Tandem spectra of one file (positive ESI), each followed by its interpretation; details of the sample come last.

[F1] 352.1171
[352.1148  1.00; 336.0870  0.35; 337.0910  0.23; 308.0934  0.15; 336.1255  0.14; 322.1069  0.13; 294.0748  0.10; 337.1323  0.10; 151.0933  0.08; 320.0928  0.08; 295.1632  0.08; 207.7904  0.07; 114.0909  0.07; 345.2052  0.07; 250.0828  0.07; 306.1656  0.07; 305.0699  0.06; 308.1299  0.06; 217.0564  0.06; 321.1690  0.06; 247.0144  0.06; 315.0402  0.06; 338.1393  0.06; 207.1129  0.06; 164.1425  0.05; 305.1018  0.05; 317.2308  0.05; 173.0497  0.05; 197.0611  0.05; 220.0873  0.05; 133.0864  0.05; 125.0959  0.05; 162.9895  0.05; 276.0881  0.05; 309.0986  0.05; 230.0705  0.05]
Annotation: Neutral losses: CH2O to 322.1069. Low-mass fragments fit 133.0864 C6H13O3+. No confident formula. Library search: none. Observed at 3.4 min.

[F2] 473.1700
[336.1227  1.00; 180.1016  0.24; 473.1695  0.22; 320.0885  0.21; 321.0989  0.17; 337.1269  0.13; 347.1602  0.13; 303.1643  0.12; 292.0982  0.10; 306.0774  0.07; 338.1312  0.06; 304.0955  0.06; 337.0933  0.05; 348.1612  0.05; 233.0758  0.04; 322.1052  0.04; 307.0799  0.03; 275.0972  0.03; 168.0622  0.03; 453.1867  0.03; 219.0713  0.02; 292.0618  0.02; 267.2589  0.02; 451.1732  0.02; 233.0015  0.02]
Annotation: Best ion formula, uncertain: C27H25N2O6+. This scan alone may not settle the call. (p = 0.83). Observed at 3.5 min.
Peak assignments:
473.1695 precursor
336.1227 C20H18NO4+
321.0989 C19H15NO4+•
306.0774 C18H12NO4+
304.0955 C19H14NO3+
292.0982 C21H12N2+•
180.1016 C10H14NO2+

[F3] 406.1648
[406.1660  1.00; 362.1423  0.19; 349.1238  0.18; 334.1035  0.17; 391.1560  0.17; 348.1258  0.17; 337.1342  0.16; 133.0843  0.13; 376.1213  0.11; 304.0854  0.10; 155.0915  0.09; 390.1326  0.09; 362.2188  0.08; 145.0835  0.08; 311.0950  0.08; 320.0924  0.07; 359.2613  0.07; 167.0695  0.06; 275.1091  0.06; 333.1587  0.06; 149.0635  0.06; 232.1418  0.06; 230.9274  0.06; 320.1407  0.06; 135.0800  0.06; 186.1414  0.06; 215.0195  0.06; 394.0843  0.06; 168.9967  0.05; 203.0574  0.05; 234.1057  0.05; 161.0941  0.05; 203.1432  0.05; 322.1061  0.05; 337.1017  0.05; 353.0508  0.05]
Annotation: The ion is C24H24NO5+. This scan alone may not settle the call. Observed at 3.5 min.

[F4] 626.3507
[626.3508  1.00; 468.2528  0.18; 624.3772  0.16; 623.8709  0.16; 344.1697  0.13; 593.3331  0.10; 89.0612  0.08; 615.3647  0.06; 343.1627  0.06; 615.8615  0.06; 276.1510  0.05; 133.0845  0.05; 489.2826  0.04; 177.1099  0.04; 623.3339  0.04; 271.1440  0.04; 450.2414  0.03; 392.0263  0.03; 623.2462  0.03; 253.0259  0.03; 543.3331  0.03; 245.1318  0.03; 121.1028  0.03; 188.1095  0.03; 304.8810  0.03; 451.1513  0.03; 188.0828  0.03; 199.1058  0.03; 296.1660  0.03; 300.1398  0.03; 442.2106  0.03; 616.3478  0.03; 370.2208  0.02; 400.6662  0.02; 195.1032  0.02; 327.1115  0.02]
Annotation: Best ion formula, uncertain: C30H53NNaO11+. This ion alone may not settle the call. Observed at 3.5 min.

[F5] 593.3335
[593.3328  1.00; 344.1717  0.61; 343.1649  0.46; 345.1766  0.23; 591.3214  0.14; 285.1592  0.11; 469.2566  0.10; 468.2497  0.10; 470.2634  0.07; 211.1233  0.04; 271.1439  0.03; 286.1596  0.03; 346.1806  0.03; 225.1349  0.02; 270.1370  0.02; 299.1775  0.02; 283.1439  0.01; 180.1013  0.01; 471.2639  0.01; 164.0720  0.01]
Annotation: C33H45N4O6+; most likely C33H44N4O6 as [M+H]+. No structure assigned. Class: Tetrapyrroles and derivatives. (p = 0.86). Observed at 3.5 min.
Structure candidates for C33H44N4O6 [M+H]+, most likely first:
CCC1=C(C)C(=O)NC1CC1=NC(=Cc2[nH]c(CC3NC(=O)C(CC)C3C)c(C)c2CCC(=O)O)C(CCC(=O)O)=C1C (in silico): 12%
CCC=C(C)C(Cc1[nH]c(C=C2N=C(CC3NC(=O)C(C)=C3CC)C(C)=C2CCC(=O)O)c(CCC(=O)O)c1C)NC=O: 4%
other: 84%
Peak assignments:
593.3328 precursor
470.2634 C26H36N3O5+
469.2566 C28H37O6+
468.2497 C26H34N3O5+
344.1717 C19H24N2O4+•
343.1649 C19H23N2O4+
285.1592 C17H21N2O2+
271.1439 C16H19N2O2+
211.1233 C14H15N2+

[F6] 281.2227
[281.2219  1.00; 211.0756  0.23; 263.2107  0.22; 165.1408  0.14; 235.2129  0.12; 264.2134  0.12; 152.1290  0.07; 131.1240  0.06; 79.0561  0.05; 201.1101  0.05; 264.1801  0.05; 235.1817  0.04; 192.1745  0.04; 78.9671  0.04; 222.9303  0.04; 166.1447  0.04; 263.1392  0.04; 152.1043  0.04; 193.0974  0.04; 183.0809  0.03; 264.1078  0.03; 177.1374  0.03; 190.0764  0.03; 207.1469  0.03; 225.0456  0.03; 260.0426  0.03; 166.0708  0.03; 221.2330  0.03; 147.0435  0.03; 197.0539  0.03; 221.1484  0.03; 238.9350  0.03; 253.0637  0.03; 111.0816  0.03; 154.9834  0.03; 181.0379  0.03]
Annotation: The ion is C16H29N2O2+. This scan alone may not settle the call. Observed at 3.5 min.

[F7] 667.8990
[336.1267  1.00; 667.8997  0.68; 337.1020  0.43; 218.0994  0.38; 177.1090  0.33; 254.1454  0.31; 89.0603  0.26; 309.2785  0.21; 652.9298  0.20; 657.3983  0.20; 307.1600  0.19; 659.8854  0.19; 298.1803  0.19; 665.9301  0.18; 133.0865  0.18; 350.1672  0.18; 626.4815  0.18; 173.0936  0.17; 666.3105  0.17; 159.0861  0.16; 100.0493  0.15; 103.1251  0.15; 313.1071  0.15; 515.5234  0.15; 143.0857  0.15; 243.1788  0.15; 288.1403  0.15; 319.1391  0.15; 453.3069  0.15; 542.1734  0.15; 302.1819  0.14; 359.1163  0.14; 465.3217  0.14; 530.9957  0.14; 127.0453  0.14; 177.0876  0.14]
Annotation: Low-mass fragments fit 143.0857 C11H11+, 133.0865 C6H13O3+, 89.0603 C4H9O2+. Possible markers: 133.0865 (polyethylene glycol unit), 89.0603 (polyethylene glycol unit). No confident formula. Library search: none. Observed at 3.5 min.

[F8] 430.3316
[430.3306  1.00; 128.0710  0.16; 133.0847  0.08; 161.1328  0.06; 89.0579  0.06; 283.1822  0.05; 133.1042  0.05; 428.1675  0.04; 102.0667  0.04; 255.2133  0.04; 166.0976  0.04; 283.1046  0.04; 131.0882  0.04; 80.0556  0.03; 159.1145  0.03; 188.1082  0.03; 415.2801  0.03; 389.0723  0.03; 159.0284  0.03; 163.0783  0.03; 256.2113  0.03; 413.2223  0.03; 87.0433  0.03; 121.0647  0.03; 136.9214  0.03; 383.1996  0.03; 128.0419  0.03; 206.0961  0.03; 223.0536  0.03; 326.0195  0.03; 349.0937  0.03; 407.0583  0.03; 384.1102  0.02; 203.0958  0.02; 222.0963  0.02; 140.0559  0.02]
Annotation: The ion is C27H44NO3+. Observed at 3.5 min.

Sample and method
Source: Homo sapiens
MS platform: maXis
Material: feces
Dataset: Danone fermentation study
MassIVE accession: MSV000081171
